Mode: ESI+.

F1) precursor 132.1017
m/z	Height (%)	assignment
132.1004	100.0	C6H14NO2+ precursor
86.0956	98.9	C5H12N+ (loss of CH2O2)
112.0287	21.6
113.9608	8.6
129.0154	5.1
86.9338	3.7
88.0131	3.2
What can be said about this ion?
Tentatively Leucine, CC(C)CC(N)C(=O)O or a related isomer (C6H13NO2, [M+H]+). Class: Carboxylic acids and derivatives. Confidence 0.59. Elutes at 4.2 min.
Structure candidates for C6H13NO2 [M+H]+, most likely first: 0.59 Leucine, CC(C)CC(N)C(=O)O; 0.07 Isoleucine, CCC(C)C(N)C(=O)O; 0.34 none of these

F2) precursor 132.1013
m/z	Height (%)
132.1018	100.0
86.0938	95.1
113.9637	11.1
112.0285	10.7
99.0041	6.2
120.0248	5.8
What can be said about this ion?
Tentative composition C6H14NO2+. Elutes at 4.3 min.

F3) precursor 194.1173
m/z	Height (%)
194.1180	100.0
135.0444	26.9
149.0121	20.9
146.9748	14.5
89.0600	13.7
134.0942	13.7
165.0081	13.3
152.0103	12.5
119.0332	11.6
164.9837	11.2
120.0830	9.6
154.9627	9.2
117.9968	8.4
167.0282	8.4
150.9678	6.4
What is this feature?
Tentative composition C11H16NO2+. A better scan would help confirm this. Elutes at 4.3 min.

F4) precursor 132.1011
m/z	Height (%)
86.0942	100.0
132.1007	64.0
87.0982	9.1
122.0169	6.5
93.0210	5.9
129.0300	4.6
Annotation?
Ion formula C6H14NO2+; adduct and structure open. A better scan would help confirm this. Elutes at 4.3 min.

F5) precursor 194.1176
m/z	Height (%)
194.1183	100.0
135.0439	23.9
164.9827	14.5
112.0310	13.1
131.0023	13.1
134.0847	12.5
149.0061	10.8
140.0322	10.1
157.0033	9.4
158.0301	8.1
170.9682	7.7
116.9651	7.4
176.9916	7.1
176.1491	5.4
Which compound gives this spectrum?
Tentative composition C11H16NO2+. A better scan would help confirm this. Elutes at 4.4 min.

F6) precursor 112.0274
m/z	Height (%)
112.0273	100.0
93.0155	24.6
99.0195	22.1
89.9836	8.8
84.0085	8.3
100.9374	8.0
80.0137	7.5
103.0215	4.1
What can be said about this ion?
By mass alone: 84.0085 C3H2NO2+, 80.0137 C4H2NO+. Elutes at 4.4 min.

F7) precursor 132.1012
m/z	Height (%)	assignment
132.1017	100.0	C6H14NO2+ precursor
86.0947	83.0	C5H12N+ (loss of CH2O2)
87.0985	7.3
113.9610	5.4
120.0225	5.4
112.0298	4.5
86.0231	4.4
90.9455	3.6
116.0709	3.4	C5H10NO2+ (loss of CH4)
Identity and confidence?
Ion C6H14NO2+, likely [M+H]+ of C6H13NO2; structure open. Class: Carboxylic acids and derivatives. A better scan would help confirm this. Confidence 0.88. Elutes at 4.4 min.
Structure candidates for C6H13NO2 [M+H]+, most likely first: 0.23 Leucine, CC(C)CC(N)C(=O)O; 0.77 none of these

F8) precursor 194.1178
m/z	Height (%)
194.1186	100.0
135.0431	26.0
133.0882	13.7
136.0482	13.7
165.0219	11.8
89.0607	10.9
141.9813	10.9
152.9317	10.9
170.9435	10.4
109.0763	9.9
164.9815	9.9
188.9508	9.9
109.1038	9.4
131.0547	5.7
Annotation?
Tentative composition C11H16NO2+. Elutes at 4.5 min.

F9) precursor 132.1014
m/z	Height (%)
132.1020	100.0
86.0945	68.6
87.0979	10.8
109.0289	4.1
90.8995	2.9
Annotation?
Ion formula C6H14NO2+; adduct and structure open. A better scan would help confirm this. Elutes at 4.6 min.

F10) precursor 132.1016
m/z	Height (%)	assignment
132.1007	100.0	C6H14NO2+ precursor
86.0955	86.3	C5H12N+ (loss of CH2O2)
116.9899	7.7
112.0274	5.7
120.0248	5.5
113.9696	4.9
87.1011	4.6
90.0519	3.6
Identity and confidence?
Ion C6H14NO2+, likely [M+H]+ of C6H13NO2; structure open. A better scan would help confirm this. Confidence 0.89. Elutes at 4.6 min.
Structure candidates for C6H13NO2 [M+H]+, most likely first: 0.23 Isoleucine, CCC(C)C(N)C(=O)O; 0.04 Leucine, CC(C)CC(N)C(=O)O; 0.73 none of these

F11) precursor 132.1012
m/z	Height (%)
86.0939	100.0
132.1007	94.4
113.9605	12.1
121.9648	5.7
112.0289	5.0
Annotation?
Ion formula C6H14NO2+; adduct and structure open. A better scan would help confirm this. Elutes at 4.8 min.

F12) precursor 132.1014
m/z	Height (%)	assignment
86.0948	100.0	C5H12N+ (loss of CH2O2)
132.1009	57.5	C6H14NO2+ precursor
112.0275	10.3
87.0965	5.7
118.0351	4.9
108.9589	2.6
113.9512	2.3
113.9629	2.1
Annotation?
Ion C6H14NO2+, likely [M+H]+ of C6H13NO2; structure open. Class: Carboxylic acids and derivatives. A better scan would help confirm this. Confidence 0.92. Elutes at 4.8 min.
Structure candidates for C6H13NO2 [M+H]+, most likely first: 0.41 Leucine, CC(C)CC(N)C(=O)O; 0.08 Isoleucine, CCC(C)C(N)C(=O)O; 0.51 none of these

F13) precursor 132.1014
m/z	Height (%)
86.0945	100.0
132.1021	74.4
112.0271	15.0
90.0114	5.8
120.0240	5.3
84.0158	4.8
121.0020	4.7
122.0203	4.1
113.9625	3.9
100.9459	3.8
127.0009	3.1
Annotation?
Tentative composition C6H14NO2+. Elutes at 4.8 min.

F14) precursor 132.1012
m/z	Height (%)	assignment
132.1018	100.0	C6H14NO2+ precursor
86.0947	78.4	C5H12N+ (loss of CH2O2)
86.0741	5.3
87.0965	4.0
80.9920	3.7
112.0159	3.5
120.9627	3.5
105.0690	2.6
What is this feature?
Tentatively Leucine, CC(C)CC(N)C(=O)O or a related isomer (C6H13NO2, [M+H]+). Class: Carboxylic acids and derivatives. Confidence 0.63. Elutes at 4.9 min.
Structure candidates for C6H13NO2 [M+H]+, most likely first: 0.63 Leucine, CC(C)CC(N)C(=O)O; 0.06 Isoleucine, CCC(C)C(N)C(=O)O; 0.31 none of these

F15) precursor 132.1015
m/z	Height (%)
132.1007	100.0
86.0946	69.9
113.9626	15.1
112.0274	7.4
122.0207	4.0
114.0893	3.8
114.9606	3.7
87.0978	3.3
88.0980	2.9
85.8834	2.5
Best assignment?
Ion formula C6H14NO2+; adduct and structure open. Elutes at 5.0 min.

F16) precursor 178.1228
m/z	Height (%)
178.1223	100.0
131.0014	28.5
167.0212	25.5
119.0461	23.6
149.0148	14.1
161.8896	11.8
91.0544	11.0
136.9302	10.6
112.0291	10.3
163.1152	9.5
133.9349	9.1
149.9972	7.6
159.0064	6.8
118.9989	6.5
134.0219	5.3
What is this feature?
Ion formula C11H16NO+; adduct and structure open. A better scan would help confirm this. Elutes at 5.0 min.

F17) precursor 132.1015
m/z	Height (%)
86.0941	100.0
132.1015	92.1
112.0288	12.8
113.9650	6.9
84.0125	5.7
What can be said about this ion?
Tentative composition C6H14NO2+. Elutes at 5.0 min.

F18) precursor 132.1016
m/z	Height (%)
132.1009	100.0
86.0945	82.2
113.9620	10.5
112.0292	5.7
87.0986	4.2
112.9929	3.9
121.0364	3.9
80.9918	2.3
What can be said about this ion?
Tentative composition C6H14NO2+. A better scan would help confirm this. Elutes at 5.1 min.

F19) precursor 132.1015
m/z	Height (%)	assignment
132.1004	100.0	C6H14NO2+ precursor
86.0954	92.3	C5H12N+ (loss of CH2O2)
112.0269	11.3
87.0987	4.7
113.9654	4.5
126.9214	4.4
117.9909	4.0
121.0329	4.0
86.0616	3.6
87.0571	3.0
90.9453	2.9
What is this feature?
Tentatively Leucine, CC(C)CC(N)C(=O)O or a related isomer (C6H13NO2, [M+H]+). Class: Carboxylic acids and derivatives. Confidence 0.60. Elutes at 5.2 min.
Structure candidates for C6H13NO2 [M+H]+, most likely first: 0.60 Leucine, CC(C)CC(N)C(=O)O; 0.07 Isoleucine, CCC(C)C(N)C(=O)O; 0.33 none of these

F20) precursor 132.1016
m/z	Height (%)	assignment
86.0947	100.0	C5H12N+ (loss of CH2O2)
132.1004	88.6	C6H14NO2+ precursor
87.0996	11.0
75.0077	6.0
111.0346	5.7
88.0103	5.2
78.9959	5.0
104.0059	4.3
90.9445	4.1
113.9642	3.4
Best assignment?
Tentatively Leucine, CC(C)CC(N)C(=O)O or a related isomer (C6H13NO2, [M+H]+). Class: Carboxylic acids and derivatives. A better scan would help confirm this. Confidence 0.59. Elutes at 5.3 min.
Structure candidates for C6H13NO2 [M+H]+, most likely first: 0.59 Leucine, CC(C)CC(N)C(=O)O; 0.05 Isoleucine, CCC(C)C(N)C(=O)O; 0.36 none of these

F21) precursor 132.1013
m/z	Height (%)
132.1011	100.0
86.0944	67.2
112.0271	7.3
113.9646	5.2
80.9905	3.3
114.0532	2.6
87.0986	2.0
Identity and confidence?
Ion formula C6H14NO2+; adduct and structure open. A better scan would help confirm this. Elutes at 5.3 min.

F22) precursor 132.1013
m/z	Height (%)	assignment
86.0948	100.0	C5H12N+ (loss of CH2O2)
132.1022	78.1	C6H14NO2+ precursor
112.0280	11.0
82.8950	4.3
99.0172	3.8
90.0165	3.7
118.9807	3.3
113.9625	3.0
129.0301	2.7
97.0226	2.6
Identity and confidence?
Tentatively Leucine, CC(C)CC(N)C(=O)O or a related isomer (C6H13NO2, [M+H]+). Class: Carboxylic acids and derivatives. Confidence 0.59. Elutes at 5.3 min.
Structure candidates for C6H13NO2 [M+H]+, most likely first: 0.59 Leucine, CC(C)CC(N)C(=O)O; 0.07 Isoleucine, CCC(C)C(N)C(=O)O; 0.34 none of these

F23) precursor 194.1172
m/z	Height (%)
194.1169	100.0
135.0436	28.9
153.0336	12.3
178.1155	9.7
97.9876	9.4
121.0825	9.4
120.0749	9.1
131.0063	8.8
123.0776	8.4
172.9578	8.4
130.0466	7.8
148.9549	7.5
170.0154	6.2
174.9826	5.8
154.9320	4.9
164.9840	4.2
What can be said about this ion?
Tentative composition C11H16NO2+. A better scan would help confirm this. Elutes at 5.4 min.

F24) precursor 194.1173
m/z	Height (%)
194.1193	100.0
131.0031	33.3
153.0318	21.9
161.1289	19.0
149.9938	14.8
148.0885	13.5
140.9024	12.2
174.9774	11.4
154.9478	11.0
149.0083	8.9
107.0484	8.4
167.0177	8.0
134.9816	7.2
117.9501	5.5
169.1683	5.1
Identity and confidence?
Tentative composition C11H16NO2+. A better scan would help confirm this. Elutes at 5.4 min.

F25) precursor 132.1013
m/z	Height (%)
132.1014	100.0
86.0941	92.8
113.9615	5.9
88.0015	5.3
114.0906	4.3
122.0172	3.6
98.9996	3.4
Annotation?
Ion formula C6H14NO2+; adduct and structure open. A better scan would help confirm this. Elutes at 5.6 min.

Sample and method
Mass spectrometer: maXis
Study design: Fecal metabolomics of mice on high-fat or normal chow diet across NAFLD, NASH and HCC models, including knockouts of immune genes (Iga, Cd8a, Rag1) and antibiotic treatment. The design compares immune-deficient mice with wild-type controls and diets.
Run details: method: reverse phase C18, ESI positive, maXis Impact HD; run type: blank
Project: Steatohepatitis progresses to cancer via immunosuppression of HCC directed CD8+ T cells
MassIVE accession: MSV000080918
